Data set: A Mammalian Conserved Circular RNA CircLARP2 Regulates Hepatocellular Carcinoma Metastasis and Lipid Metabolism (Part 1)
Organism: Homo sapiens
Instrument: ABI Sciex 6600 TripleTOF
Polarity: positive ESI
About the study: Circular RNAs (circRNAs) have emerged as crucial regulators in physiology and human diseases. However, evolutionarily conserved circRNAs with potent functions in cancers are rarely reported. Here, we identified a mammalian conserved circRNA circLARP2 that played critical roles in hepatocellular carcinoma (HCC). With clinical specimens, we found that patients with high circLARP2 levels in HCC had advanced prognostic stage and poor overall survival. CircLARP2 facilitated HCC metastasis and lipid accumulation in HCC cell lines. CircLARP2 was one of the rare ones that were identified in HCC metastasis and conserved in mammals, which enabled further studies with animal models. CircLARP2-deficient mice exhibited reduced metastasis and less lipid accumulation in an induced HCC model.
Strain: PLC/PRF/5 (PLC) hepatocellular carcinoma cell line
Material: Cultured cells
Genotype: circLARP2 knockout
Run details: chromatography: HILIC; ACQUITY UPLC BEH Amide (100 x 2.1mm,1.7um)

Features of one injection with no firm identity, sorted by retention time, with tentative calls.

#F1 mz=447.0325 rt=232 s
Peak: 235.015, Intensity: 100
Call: Candidate ion formulas, none certain: C13H18N2NaO10P2+ 0.17. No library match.

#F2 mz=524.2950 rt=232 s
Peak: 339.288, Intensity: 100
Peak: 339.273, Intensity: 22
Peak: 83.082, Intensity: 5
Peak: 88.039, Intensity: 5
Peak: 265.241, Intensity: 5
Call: Composition C24H47NO9P+; not identified further. Class: Glycerophospholipids. This scan alone may not settle the call.
Peaks: 339.288 C21H39O3+ | 88.039 C3H6NO2+

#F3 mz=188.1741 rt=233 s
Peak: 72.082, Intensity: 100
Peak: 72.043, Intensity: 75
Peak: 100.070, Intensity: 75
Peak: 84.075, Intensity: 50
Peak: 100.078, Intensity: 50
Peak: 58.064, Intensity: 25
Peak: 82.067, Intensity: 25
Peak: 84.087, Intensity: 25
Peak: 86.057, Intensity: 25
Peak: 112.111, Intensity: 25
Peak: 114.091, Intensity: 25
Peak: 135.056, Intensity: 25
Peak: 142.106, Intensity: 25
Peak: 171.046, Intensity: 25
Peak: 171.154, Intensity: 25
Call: Tentatively N1-Acetylspermidine, CC(=O)NCCCNCCCCN or a related isomer (C9H21N3O, [M+H]+). Much of the strong signal is not assigned to this ion.
